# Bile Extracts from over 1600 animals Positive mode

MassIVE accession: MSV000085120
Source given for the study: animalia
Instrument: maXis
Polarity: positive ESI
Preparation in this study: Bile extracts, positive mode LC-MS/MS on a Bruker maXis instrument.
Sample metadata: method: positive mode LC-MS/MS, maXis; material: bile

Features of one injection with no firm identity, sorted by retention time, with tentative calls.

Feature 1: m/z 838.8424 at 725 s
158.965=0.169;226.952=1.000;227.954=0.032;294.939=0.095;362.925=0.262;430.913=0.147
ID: Probably not a sample metabolite as such: salt cluster ion, C12H8O20F6Na11+.

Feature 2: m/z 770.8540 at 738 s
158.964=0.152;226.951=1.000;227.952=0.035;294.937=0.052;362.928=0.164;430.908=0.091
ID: Probably not a sample metabolite as such: salt cluster ion, C11H7O18F6Na10+. A better scan would help confirm this.

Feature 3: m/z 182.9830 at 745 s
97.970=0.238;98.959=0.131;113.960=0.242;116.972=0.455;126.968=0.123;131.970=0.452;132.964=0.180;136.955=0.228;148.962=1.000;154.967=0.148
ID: Reads as inorganic or metal-containing ion. A better scan would help confirm this.
